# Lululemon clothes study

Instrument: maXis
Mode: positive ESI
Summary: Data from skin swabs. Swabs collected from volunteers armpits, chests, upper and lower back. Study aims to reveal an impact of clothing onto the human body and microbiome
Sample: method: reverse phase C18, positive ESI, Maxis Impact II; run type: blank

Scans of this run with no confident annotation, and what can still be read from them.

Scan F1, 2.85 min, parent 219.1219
113.0590 100 C6H9O2+
114.0618 24
173.1211 11
90.9747 9
164.0435 8
201.1111 8 C10H17O4+ (H2O lost)
113.1003 8
189.0957 6
89.0100 6
183.9823 6
199.9886 6
Identity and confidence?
C10H19O5+; most likely C10H18O5 as [M+H]+. No structure assigned. This scan alone may not settle the call. Estimated probability 0.91.

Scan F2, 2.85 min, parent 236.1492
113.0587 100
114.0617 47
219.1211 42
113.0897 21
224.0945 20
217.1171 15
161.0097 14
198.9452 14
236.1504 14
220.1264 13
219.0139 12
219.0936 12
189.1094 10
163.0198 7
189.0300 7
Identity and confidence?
Composition C10H22NO5+; not identified further. This scan alone may not settle the call.

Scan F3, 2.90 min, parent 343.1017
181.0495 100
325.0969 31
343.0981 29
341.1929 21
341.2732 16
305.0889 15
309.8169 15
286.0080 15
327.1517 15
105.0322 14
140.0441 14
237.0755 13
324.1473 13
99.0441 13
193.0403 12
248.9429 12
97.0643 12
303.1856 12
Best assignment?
Tentative composition C15H19O9+. This scan alone may not settle the call.

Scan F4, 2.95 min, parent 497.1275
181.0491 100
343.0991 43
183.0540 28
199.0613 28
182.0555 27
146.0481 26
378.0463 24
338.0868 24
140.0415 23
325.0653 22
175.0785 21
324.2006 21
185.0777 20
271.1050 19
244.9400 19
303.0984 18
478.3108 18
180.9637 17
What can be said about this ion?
Tentative composition C22H25O13+. Much of the strong signal is not assigned to this ion.

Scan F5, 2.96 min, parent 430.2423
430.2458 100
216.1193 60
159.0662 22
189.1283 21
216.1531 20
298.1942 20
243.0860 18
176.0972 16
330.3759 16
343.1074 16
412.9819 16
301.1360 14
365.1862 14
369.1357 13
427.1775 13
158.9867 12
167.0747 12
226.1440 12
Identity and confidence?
Composition C21H36NO8+; not identified further. This scan alone may not settle the call.

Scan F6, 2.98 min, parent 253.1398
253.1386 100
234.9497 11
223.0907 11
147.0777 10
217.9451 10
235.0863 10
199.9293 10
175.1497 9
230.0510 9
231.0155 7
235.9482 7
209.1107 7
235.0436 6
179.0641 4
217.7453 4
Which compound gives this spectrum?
Tentative composition C12H22NaO4+. This scan alone may not settle the call.

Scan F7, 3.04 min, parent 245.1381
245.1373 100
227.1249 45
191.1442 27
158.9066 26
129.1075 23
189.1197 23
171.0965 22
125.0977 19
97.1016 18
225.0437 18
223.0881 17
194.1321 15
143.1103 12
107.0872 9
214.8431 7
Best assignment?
Tentative composition C12H21O5+. This scan alone may not settle the call.

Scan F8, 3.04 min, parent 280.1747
113.0599 100 C6H9O2+
263.1508 35 C12H23O6+ (NH3 lost)
114.0626 11
245.1369 10 C12H21O5+ (H2O + NH3 lost)
264.1474 9 C11H22NO6+ (CH4 lost)
209.0822 8
262.9313 8
268.8838 8
237.1124 8
269.9101 8
176.9839 8
247.0864 8
227.0647 7
189.1150 7
268.0452 7
207.0513 7
134.9953 6
227.1098 6
Identity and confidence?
Tentative composition C12H26NO6+. This scan alone may not settle the call. Estimated probability 0.75.

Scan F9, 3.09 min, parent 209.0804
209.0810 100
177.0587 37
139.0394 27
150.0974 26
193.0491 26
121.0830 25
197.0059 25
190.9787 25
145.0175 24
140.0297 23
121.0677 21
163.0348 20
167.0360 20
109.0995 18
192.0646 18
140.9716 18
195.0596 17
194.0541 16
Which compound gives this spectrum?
Composition C11H13O4+; not identified further. This scan alone may not settle the call. Much of the strong signal is not assigned to this ion.

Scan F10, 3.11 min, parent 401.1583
211.0946 100 C11H15O4+
247.0961 18 C14H15O4+
383.1528 17 C22H23O6+ (H2O lost)
212.0950 14
191.0475 11
367.1219 11 C21H19O6+ (CH6O lost)
231.1154 11 C18H15+
399.1977 11
233.0358 10
149.0501 10
191.1438 10 C13H19O+
172.0508 9
253.1106 9
354.1431 9
167.0718 9 C9H11O3+
356.1208 9
342.1010 9
343.8897 9
Best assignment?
Tentative composition C22H25O7+. Estimated probability 0.58.

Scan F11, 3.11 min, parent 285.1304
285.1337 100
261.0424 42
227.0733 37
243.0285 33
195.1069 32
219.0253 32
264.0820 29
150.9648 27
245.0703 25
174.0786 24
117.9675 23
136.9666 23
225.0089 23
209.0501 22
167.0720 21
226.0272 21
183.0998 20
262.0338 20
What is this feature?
Composition C12H22NaO6+; not identified further. Another ion of the same compound would help confirm this. Much of the strong signal is not assigned to this ion.

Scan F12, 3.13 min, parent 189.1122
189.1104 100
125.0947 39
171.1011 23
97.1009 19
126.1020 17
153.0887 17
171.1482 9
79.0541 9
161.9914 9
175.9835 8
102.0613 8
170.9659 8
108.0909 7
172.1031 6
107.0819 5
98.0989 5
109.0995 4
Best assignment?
Composition C9H17O4+; not identified further. This scan alone may not settle the call.

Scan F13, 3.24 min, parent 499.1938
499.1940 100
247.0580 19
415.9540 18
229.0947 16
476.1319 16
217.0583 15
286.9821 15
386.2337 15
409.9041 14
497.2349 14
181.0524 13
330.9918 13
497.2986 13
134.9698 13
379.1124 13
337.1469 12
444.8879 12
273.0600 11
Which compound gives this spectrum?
Tentative composition C25H32NaO9+. Another ion of the same compound would help confirm this.

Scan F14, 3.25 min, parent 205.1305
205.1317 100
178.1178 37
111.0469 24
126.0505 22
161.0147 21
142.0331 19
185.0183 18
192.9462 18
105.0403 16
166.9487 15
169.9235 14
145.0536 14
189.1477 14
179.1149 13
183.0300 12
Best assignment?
Tentative composition C10H18N2NaO+. This scan alone may not settle the call. Much of the strong signal is not assigned to this ion.

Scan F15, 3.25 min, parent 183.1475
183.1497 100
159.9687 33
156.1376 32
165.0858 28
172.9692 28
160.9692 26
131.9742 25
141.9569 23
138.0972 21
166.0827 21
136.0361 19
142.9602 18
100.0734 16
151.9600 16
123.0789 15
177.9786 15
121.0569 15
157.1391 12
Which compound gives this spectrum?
Composition C10H19N2O+; not identified further. This scan alone may not settle the call. Much of the strong signal is not assigned to this ion.

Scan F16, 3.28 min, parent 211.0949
105.0338 100 C7H5O+ benzoyl
149.0609 87 C9H9O2+ (*CCOC(=O)c1ccccc1)
150.0632 55
135.0555 20
106.0337 13
148.9993 13
134.9698 11
151.0630 11
151.1168 11
105.0853 10
193.1649 10
152.0485 10
104.8833 8
135.1156 8
167.0646 8
149.1331 5
What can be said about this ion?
[M+H]+ of C11H14O4, probably 2-(2-Hydroxyethoxy)ethyl benzoate, O=C(OCCOCCO)c1ccccc1. This scan alone may not settle the call. Estimated probability 0.76.
Ranked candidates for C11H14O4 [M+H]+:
- 2-(2-Hydroxyethoxy)ethyl benzoate, O=C(OCCOCCO)c1ccccc1 (0.76)
- other (0.24)

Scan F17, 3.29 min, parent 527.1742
181.0499 100 C9H9O4+
185.0801 34 C9H13O4+
199.0597 20 C9H11O5+
343.1007 19 C15H19O9+
368.8720 14
325.0915 13 C15H17O8+
280.0277 13
498.9920 13
416.1043 12
297.1030 12
275.0897 11 C15H15O5+
296.9897 11
319.1861 11
204.0703 11
283.0987 11 C17H15O4+
233.1455 10
320.0762 10
466.4908 10
Which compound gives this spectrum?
Tentative composition C24H31O13+. Estimated probability 0.88.
Ranked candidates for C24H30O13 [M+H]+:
- COc1cc(C(=O)OCC2OC(Oc3cc(OC)c(OC)c(OC)c3)C(O)C(O)C2O)cc(OC)c1O (0.19)
- other (0.81)

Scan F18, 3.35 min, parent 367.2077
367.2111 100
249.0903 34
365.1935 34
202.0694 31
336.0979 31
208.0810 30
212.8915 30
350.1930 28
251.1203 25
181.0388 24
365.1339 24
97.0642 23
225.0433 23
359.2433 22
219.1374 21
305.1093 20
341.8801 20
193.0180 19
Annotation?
Tentative composition C18H32NaO6+. Another ion of the same compound would help confirm this. Much of the strong signal is not assigned to this ion.

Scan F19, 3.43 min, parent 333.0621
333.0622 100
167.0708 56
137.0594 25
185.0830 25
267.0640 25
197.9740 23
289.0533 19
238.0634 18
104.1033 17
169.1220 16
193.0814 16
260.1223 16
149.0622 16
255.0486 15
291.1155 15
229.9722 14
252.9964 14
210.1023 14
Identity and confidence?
Composition C12H14N4NaO4S+; not identified further. Another ion of the same compound would help confirm this.

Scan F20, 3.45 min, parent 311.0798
311.0829 100 precursor
156.0769 17 C6H10N3O2+
156.0115 9 C6H6NO2S+
108.0459 8
245.0990 8
218.0239 7 C6H8N3O4S+ (C6H7N lost)
173.0574 7 C6H9N2O4+
309.1292 7
236.0323 6
157.0833 5
296.8935 4
263.9912 3
251.1187 3
153.0568 3
291.1276 3
95.0868 3 C7H11+
154.0409 3
249.0401 3
What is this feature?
[M+H]+ of C12H14N4O4S; best candidate, uncertain: Sulfadimethoxine, COc1cc(NS(=O)(=O)c2ccc(N)cc2)nc(OC)n1. Likely class: Benzene and substituted derivatives. Estimated probability 0.57.
Ranked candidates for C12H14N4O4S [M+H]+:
- Sulfadimethoxine, COc1cc(NS(=O)(=O)c2ccc(N)cc2)nc(OC)n1 (0.57)
- sulphamoprine, COc1cc(OC)nc(NS(=O)(=O)c2ccc(N)cc2)n1 (0.10)
- Sulfadoxine, COc1ncnc(NS(=O)(=O)c2ccc(N)cc2)c1OC (0.09)
- COc1cc(NS(=O)(=O)c2ccc(N)cc2)nc(CO)n1 (in silico) (0.03)
- other (0.21)

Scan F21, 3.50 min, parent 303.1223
137.0601 100 C8H9O2+
138.0629 13
113.0580 11 C6H9O2+
235.1110 9
107.0727 9
122.0361 8
243.0957 8
121.0635 7 C8H9O+
137.0137 7
161.0602 7 C10H9O2+
139.0819 7
170.0716 7
92.0587 7
165.0629 7
258.0905 7
179.0643 6
280.0378 6
285.1013 6
Annotation?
C17H19O5+; most likely C17H18O5 as [M+H]+. No structure assigned. This scan alone may not settle the call. Estimated probability 0.79.

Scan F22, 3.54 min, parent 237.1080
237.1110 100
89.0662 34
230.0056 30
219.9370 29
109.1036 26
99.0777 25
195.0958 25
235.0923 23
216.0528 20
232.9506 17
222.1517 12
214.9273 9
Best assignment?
Tentative composition C11H18NaO4+. Another ion of the same compound would help confirm this.

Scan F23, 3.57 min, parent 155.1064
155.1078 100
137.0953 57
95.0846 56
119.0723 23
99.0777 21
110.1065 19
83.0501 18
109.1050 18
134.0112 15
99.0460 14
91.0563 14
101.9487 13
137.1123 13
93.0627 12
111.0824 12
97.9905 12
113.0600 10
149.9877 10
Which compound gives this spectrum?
C9H15O2+; most likely C9H14O2 as [M+H]+. No structure assigned.

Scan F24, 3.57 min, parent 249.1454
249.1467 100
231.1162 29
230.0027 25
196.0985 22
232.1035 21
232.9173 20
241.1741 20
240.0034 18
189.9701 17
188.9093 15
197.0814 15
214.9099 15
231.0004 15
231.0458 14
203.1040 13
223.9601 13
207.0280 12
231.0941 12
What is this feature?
Tentative composition C13H22NaO3+. Another ion of the same compound would help confirm this. Much of the strong signal is not assigned to this ion.

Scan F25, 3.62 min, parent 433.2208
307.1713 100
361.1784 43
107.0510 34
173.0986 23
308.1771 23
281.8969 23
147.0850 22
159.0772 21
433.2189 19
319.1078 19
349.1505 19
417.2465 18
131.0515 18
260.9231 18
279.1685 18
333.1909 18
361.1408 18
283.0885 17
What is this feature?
Tentative composition C24H33O7+. This scan alone may not settle the call. Much of the strong signal is not assigned to this ion.
